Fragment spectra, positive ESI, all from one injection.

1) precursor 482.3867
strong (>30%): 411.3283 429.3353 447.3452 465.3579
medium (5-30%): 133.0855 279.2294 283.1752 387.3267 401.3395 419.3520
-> C28H52NO5+; most likely C28H48O5 as [M+NH4]+. No structure assigned. (p = 0.84). tR 1.0 min.
Peaks: 387.3267 = C26H43O2+ | 401.3395 = C27H45O2+ | 411.3283 = C28H43O2+ | 419.3520 = C27H47O3+ | 429.3353 = C28H45O3+ | 447.3452 = C28H47O4+ | 465.3579 = C28H49O5+

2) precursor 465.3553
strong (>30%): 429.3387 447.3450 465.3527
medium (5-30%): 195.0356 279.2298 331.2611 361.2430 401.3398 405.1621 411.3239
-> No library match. No formula scored well. Mass differences fit H2O to 447.3450, 3 H2O to 411.3239, CH2O2 + H2O to 401.3398. tR 1.0 min.

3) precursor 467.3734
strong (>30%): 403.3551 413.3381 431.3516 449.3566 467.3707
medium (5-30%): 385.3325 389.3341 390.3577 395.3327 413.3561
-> Ion formula probably C28H51O5+. This scan alone may not settle the call. (p = 0.84). tR 1.0 min.
Structure candidates for C28H50O5 [M+H]+, most likely first: CC(C)C(C)CCC(C)C1CC(O)C2C3C(O)C(O)C4(O)CC(O)CCC4(C)C3CCC12C (0.11) | CC(CCC(C)C(C)(O)CO)C1CCC2C3CC(O)C4(O)CC(O)CCC4(C)C3CCC12C (0.04) | something else (0.85)
Peaks: 385.3325 = C23H45O4+ | 395.3327 = C28H43O+ | 403.3551 = C27H47O2+ | 431.3516 = C28H47O3+ | 467.3707 = C28H51O5+ (precursor)

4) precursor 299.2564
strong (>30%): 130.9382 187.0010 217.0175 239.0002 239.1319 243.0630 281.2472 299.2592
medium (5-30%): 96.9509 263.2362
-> Ion formula probably C18H35O3+. tR 1.0 min.

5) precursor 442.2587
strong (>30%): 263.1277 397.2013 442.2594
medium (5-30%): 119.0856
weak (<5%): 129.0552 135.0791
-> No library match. Formula candidates: C26H36NO5+ (79% of fragment height). Assuming C26H36NO5+: assigned ions: 397.2013 C24H29O5+, 263.1277 C15H19O4+, 119.0856 C9H11+. Mass differences fit C2H7N to 397.2013. tR 1.1 min.

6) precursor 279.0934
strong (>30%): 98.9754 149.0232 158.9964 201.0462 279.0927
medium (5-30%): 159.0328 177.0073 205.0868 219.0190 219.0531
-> Ion formula C18H16OP+; adduct and structure open. Some main peaks are unassigned, so the spectrum may be mixed. tR 1.1 min.

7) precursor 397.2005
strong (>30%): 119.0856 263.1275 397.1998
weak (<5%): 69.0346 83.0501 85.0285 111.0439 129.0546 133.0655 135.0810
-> Ion formula C24H29O5+; adduct and structure open. (p = 0.94). tR 1.1 min.
Structure candidates for C24H30O6 [M+H-H2O]+, most likely first: Dimethyldibenzylidene sorbitol, Cc1ccc(C2OC3COC(c4ccc(C)c(C)c4)OC3C(C(O)CO)O2)cc1C (0.21) | Cc1ccc(C)c(C2OC3COC(c4cc(C)ccc4C)OC3C(C(O)CO)O2)c1 (0.04) | something else (0.75)
Peaks: 119.0856 = C9H11+ | 135.0810 = C9H11O+ | 263.1275 = C15H19O4+ | 397.1998 = C24H29O5+ (precursor)

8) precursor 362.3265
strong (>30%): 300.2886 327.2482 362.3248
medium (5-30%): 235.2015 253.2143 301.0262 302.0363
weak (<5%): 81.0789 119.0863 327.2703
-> Ion formula probably C20H44NO4+. tR 1.2 min.

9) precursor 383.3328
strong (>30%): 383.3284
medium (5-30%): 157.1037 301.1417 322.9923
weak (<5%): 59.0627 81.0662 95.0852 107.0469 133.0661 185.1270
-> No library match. No formula scored well. Low-mass fragments fit 95.0852 C7H11+. tR 1.2 min.

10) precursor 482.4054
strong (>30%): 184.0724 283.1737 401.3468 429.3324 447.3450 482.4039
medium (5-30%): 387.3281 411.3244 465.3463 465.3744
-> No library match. No formula scored well. tR 1.2 min.

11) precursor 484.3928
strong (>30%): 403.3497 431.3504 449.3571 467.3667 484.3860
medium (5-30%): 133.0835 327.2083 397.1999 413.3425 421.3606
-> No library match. No formula scored well. Mass differences fit NH3 to 467.3667, H2O + NH3 to 449.3571. tR 1.2 min.

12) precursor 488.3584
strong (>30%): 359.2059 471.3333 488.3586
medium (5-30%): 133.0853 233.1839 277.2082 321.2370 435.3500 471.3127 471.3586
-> Ion formula C26H50NO7+; adduct and structure open. This scan alone may not settle the call. (p = 0.93). tR 1.2 min.
Peaks: 359.2059 = C18H31O7+ | 471.3333 = C26H47O7+ | 488.3586 = C26H50NO7+ (precursor)

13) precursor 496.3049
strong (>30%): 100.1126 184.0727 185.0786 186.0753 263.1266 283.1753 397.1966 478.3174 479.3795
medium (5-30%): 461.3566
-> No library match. No formula scored well. Low-mass fragments fit 100.1126 C6H14N+. tR 1.2 min.

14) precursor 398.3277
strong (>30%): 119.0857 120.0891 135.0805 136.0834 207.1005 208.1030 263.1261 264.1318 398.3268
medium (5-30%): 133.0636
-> Ion formula probably C23H44NO4+. This scan alone may not settle the call. tR 1.2 min.

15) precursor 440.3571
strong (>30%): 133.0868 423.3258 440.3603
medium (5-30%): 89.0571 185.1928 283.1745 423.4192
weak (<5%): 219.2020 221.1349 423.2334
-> Ion formula C22H50NO7+; adduct and structure open. This scan alone may not settle the call. tR 1.2 min.

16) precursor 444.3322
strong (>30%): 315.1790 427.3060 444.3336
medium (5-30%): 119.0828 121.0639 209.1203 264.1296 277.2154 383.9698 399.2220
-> Tentatively CC(C)(C)CC(C)(C)c1ccc(OCCOCCOCCOCCOCCO)cc1 (C24H42O6, [M+NH4]+). This scan alone may not settle the call. (p = 0.65). tR 1.2 min.
Structure candidates for C24H42O6 [M+NH4]+, most likely first: CC(C)(C)CC(C)(C)c1ccc(OCCOCCOCCOCCOCCO)cc1 (0.65) | something else (0.35)
Peaks: 121.0639 = C8H9O+ | 209.1203 = C15H15N+• | 315.1790 = C16H27O6+ | 427.3060 = C24H43O6+ | 444.3336 = C24H46NO6+ (precursor)

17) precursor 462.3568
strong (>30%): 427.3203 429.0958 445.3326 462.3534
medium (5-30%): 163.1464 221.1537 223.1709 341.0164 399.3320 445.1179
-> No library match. No formula scored well. Mass differences fit NH3 to 445.3326, H2O + NH3 to 427.3203. tR 1.2 min.

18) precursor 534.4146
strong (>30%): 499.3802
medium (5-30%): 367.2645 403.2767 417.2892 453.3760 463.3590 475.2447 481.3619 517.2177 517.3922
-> Ion formula probably C32H56NO5+. (p = 0.81). tR 1.2 min.
Peaks: 453.3760 = C31H49O2+ | 463.3590 = C32H47O2+ | 499.3802 = C32H51O4+ | 517.3922 = C32H53O5+

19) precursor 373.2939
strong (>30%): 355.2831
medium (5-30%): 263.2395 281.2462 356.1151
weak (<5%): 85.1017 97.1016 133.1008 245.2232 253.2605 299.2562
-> Tentatively the lipid MG 18:1;O (C21H40O5, [M+H]+). (p = 0.67). tR 1.3 min.
Peaks: 263.2395 = C18H31O+ | 281.2462 = C18H33O2+ | 355.2831 = C21H39O4+

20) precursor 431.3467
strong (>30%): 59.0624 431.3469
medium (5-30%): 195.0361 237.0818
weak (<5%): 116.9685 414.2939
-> Ion formula C23H47N2O5+; adduct and structure open. This ion alone may not settle the call. tR 1.3 min.

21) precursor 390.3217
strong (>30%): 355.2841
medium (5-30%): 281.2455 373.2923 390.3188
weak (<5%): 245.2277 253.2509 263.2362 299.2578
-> C21H44NO5+; most likely C21H40O5 as [M+NH4]+. No structure assigned. Class: Glycerolipids. (p = 0.99). tR 1.3 min.
Peaks: 299.2578 = C18H35O3+ | 355.2841 = C21H39O4+ | 390.3188 = C21H44NO5+ (precursor)

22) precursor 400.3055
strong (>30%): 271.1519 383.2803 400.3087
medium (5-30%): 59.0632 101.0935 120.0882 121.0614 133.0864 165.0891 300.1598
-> Ion formula C22H42NO5+; adduct and structure open. This scan alone may not settle the call. tR 1.3 min.

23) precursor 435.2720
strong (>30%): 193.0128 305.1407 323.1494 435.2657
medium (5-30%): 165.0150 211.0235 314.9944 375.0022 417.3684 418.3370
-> C25H39O6+; most likely C25H38O6 as [M+H]+. No structure assigned. Class: Benzene and substituted derivatives. (p = 0.91). tR 1.3 min.
Structure candidates for C25H38O6 [M+H]+, most likely first: 2,5-bis(octoxycarbonyl)benzoic acid, CCCCCCCCOC(=O)c1ccc(C(=O)OCCCCCCCC)c(C(=O)O)c1 (0.10) | 2,5-bis(2-ethylhexoxycarbonyl)benzoic acid, CCCCC(CC)COC(=O)c1ccc(C(=O)OCC(CC)CCCC)c(C(=O)O)c1 (0.09) | 2,4-Di-(2-ethylhexyl) trimellitate, CCCCC(CC)COC(=O)c1ccc(C(=O)O)c(C(=O)OCC(CC)CCCC)c1 (0.06) | 3,4-bis(2-ethylhexoxycarbonyl)benzoic acid, CCCCC(CC)COC(=O)c1ccc(C(=O)O)cc1C(=O)OCC(CC)CCCC (0.03) | something else (0.72)
Peaks: 193.0128 = C9H5O5+ | 211.0235 = C9H7O6+ | 305.1407 = C17H21O5+ | 323.1494 = C17H23O6+

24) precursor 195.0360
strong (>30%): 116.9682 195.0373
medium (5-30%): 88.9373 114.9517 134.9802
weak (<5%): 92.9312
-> Likely inorganic or metal-containing ion. (p = 0.80). tR 1.4 min.

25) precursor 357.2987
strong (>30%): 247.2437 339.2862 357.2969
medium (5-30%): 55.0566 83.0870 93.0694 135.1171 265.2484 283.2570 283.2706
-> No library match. No formula scored well. Low-mass fragments fit 135.1171 C10H15+. tR 1.4 min.

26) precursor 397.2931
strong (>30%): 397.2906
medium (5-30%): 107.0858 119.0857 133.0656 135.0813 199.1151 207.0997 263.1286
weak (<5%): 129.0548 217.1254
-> Tentatively the lipid MG 18:0;O (C21H42O5, [M+Na]+). This ion alone may not settle the call. (p = 0.50). tR 1.4 min.
Peaks: 107.0858 = C8H11+ | 119.0857 = C9H11+ | 129.0548 = C6H9O3+ | 133.0656 = C9H9O+ | 135.0813 = C9H11O+ | 397.2906 = C21H42NaO5+ (precursor)

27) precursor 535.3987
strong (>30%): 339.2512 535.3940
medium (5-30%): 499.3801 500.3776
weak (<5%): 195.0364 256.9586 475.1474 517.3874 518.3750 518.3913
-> Ion formula probably C30H56NaO6+. This ion alone may not settle the call. (p = 0.55). tR 1.4 min.
Peaks: 339.2512 = C18H36NaO4+ | 517.3874 = C30H54NaO5+ | 535.3940 = C30H56NaO6+ (precursor)

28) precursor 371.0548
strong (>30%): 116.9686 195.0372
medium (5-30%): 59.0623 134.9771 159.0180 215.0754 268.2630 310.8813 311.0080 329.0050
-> Likely metal adduct ion. (p = 0.78). tR 1.4 min.

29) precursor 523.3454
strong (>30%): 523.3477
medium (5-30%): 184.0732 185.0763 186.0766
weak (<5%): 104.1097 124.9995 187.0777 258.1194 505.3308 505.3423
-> Ion formula probably C25H52N2O7P+. This scan alone may not settle the call. (p = 0.74). tR 1.4 min.
Peaks: 184.0732 = C5H15NO4P+ | 186.0766 = C8H12NO4+ | 505.3423 = C25H50N2O6P+ | 523.3477 = C25H52N2O7P+ (precursor)

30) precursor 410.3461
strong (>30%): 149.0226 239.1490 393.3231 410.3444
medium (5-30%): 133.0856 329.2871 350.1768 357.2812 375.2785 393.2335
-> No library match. No formula scored well. Mass differences fit NH3 to 393.3231. tR 1.5 min.

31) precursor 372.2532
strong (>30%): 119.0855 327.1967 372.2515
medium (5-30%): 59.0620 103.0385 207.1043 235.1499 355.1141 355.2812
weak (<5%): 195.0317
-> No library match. No formula scored well. Mass differences fit C2H7N to 327.1967. Low-mass fragments fit 119.0855 C9H11+, 103.0385 C4H7O3+. tR 1.6 min.

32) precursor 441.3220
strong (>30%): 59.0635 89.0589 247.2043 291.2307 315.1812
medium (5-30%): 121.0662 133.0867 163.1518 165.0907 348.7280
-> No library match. No formula scored well. Low-mass fragments fit 133.0867 C6H13O3+, 121.0662 C8H9O+, 89.0589 C4H9O2+. Often a marker: 133.0867 (polyethylene glycol unit), 89.0589 (polyethylene glycol unit); isomers are possible. tR 1.6 min.

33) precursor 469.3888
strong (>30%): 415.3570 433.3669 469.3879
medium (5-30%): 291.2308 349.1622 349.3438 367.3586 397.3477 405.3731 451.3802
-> C28H53O5+; most likely C28H52O5 as [M+H]+. No structure assigned. (p = 0.85). tR 1.6 min.
Peaks: 367.3586 = C24H47O2+ | 397.3477 = C28H45O+ | 405.3731 = C27H49O2+ | 415.3570 = C28H47O2+ | 433.3669 = C28H49O3+ | 451.3802 = C28H51O4+ | 469.3879 = C28H53O5+ (precursor)

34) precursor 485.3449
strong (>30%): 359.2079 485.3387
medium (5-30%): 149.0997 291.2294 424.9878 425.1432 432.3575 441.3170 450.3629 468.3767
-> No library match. No formula scored well. tR 1.6 min.

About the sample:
Source: Homo sapiens
Study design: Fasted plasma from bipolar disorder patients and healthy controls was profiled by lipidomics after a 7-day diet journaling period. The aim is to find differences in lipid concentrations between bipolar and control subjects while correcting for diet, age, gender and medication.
Material: fasted plasma
Clinical group: healthy control
Method: positive mode QTOF
Title: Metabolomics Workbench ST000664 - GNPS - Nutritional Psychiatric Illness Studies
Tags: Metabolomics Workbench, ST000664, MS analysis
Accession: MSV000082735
